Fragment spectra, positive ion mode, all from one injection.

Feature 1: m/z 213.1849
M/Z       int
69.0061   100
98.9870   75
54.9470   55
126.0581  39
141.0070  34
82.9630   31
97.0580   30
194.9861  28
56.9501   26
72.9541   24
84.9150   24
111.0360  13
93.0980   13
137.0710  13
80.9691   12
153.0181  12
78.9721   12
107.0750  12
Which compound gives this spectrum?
Ion formula probably C13H25O2+. Some main peaks are unassigned, so the spectrum may be mixed. Eluted at 277 s.

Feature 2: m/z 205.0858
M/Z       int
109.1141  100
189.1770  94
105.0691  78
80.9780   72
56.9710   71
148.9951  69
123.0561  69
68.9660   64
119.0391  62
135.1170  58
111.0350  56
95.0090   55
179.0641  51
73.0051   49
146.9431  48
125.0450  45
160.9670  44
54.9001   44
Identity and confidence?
Ion formula probably C12H13O3+. Some main peaks are unassigned, so the spectrum may be mixed. Eluted at 276 s.

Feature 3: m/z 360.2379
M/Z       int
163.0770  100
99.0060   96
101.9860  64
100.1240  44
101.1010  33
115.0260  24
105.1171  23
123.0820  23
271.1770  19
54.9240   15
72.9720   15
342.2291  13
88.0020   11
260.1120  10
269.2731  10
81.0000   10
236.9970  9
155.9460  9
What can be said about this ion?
Ion formula probably C18H34NO6+. Some main peaks are unassigned, so the spectrum may be mixed. Eluted at 279 s.

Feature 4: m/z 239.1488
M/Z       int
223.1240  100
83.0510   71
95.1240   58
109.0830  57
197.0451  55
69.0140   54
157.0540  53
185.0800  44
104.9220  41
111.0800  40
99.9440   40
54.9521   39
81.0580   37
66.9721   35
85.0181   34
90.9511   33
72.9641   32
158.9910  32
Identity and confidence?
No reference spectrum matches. No formula scored well. Eluted at 275 s.

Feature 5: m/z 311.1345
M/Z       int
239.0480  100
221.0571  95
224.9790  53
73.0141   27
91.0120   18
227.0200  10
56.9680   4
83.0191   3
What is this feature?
Likely siloxane background ion. A better scan would help confirm this. Confidence 0.93. Eluted at 283 s.

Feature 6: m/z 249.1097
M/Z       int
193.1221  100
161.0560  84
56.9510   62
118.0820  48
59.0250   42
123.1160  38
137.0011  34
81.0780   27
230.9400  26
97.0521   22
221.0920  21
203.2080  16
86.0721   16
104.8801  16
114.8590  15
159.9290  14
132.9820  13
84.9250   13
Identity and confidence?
Ion formula probably C12H18NaO4+. Eluted at 283 s.

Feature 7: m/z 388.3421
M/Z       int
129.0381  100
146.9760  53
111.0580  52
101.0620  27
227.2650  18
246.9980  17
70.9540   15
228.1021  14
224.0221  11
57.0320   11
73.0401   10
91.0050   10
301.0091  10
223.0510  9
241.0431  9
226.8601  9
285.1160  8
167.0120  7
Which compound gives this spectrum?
Ion formula probably C22H46NO4+. Some main peaks are unassigned, so the spectrum may be mixed. Eluted at 284 s.

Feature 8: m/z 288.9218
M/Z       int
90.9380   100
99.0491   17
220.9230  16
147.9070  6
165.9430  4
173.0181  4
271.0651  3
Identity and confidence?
Likely inorganic or metal-containing ion. A better scan would help confirm this. Confidence 0.78. Eluted at 276 s.

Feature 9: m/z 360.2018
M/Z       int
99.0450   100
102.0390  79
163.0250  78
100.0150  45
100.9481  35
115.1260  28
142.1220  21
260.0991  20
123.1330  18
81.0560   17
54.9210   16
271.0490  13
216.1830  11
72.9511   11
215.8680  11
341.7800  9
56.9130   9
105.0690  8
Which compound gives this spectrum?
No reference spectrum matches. No formula scored well. Eluted at 284 s.

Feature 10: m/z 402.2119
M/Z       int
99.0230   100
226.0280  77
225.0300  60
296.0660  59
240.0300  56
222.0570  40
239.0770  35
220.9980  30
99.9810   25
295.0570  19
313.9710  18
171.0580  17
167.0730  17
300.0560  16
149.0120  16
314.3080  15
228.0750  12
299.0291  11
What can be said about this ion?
Likely siloxane background ion. A better scan would help confirm this. Confidence 0.93. Eluted at 279 s.

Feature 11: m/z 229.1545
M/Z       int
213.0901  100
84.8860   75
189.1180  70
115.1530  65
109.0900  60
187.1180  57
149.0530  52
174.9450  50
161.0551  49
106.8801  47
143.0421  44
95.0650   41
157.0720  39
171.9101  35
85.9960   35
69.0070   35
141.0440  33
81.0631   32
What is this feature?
Ion formula probably C11H21N2O3+. A better scan would help confirm this. Some main peaks are unassigned, so the spectrum may be mixed. Eluted at 276 s.

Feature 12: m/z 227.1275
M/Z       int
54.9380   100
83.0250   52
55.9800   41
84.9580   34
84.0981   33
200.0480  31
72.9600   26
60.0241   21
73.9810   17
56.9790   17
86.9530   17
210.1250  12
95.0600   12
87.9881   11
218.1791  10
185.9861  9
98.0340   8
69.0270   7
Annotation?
Composition C12H19O4+; not identified further. A better scan would help confirm this. Some main peaks are unassigned, so the spectrum may be mixed. Eluted at 280 s.

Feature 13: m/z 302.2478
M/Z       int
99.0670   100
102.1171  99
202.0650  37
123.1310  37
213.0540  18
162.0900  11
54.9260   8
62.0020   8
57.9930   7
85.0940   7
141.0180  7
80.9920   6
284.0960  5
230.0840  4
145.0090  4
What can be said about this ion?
Ion formula probably C20H32NO+. Eluted at 284 s.

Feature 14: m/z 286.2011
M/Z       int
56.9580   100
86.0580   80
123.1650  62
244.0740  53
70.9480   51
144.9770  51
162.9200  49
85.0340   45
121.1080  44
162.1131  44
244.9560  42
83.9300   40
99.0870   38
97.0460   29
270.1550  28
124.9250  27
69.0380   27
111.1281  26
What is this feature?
Ion formula probably C15H28NO4+. Some main peaks are unassigned, so the spectrum may be mixed. Eluted at 275 s.

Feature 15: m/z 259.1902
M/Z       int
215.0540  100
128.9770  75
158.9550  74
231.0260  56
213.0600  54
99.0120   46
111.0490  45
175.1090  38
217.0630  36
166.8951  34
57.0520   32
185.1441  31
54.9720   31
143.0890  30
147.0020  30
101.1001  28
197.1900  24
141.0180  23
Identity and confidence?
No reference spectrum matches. No formula scored well. Eluted at 282 s.

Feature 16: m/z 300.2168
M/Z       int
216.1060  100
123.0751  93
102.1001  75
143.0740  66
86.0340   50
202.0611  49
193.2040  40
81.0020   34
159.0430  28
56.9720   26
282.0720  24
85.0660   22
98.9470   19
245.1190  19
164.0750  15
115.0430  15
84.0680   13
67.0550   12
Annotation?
Ion formula probably C16H30NO4+. Some main peaks are unassigned, so the spectrum may be mixed. Eluted at 276 s.

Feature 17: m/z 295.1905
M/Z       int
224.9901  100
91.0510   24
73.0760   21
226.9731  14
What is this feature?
Likely siloxane background ion. A better scan would help confirm this. Confidence 0.93. Eluted at 283 s.

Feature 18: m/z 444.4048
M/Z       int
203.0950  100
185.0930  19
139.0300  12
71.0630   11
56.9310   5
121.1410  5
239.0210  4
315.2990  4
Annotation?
Composition C26H54NO4+; not identified further. A better scan would help confirm this. Eluted at 276 s.

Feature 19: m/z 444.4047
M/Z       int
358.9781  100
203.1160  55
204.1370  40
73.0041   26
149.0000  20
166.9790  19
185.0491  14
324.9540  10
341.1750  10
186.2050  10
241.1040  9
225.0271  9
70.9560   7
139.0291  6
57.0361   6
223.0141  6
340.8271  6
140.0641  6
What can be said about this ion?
Composition C26H54NO4+; not identified further. A better scan would help confirm this. Some main peaks are unassigned, so the spectrum may be mixed. Eluted at 277 s.

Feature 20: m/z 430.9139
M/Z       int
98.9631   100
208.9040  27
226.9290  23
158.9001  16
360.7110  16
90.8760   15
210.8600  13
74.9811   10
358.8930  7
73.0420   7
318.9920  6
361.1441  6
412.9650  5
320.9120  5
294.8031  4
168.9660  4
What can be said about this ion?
Likely inorganic or metal-containing ion. Confidence 0.65. Eluted at 283 s.

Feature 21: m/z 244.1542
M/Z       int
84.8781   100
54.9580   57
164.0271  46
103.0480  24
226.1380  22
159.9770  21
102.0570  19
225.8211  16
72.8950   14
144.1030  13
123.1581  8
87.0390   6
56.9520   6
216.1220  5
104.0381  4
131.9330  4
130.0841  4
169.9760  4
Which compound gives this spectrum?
Ion formula probably C12H22NO4+. Some main peaks are unassigned, so the spectrum may be mixed. Eluted at 283 s.

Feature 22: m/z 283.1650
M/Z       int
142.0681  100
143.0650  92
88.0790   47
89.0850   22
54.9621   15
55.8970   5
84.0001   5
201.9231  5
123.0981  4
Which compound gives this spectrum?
Ion formula probably C14H23N2O4+. A better scan would help confirm this. Some main peaks are unassigned, so the spectrum may be mixed. Eluted at 275 s.

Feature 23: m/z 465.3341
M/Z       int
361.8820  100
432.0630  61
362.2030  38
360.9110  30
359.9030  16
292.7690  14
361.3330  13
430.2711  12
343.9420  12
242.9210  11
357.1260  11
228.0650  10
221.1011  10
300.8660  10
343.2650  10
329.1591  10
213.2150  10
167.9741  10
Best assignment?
Ion formula probably C26H50KO4+. Another ion of the same compound would help confirm this. Some main peaks are unassigned, so the spectrum may be mixed. Eluted at 283 s.

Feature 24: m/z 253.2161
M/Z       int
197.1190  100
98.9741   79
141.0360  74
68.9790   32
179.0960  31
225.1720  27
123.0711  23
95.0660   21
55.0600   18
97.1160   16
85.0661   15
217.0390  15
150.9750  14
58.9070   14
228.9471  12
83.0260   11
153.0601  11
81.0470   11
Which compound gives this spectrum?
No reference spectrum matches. No formula scored well. Eluted at 276 s.

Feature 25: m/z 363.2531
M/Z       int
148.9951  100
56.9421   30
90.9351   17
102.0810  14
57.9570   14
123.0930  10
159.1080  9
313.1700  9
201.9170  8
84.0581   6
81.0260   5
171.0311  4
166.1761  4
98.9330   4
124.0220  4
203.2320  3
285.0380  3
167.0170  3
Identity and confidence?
Composition C22H35O4+; not identified further. A better scan would help confirm this. Some main peaks are unassigned, so the spectrum may be mixed. Eluted at 283 s.

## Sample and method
Source: Homo sapiens
Acquired on: Orbitrap Eclipse
Study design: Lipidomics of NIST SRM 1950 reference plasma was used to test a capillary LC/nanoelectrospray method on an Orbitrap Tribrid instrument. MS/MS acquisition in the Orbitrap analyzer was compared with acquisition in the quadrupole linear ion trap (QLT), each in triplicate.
Method: MS/MS in quadrupole linear ion trap
Material: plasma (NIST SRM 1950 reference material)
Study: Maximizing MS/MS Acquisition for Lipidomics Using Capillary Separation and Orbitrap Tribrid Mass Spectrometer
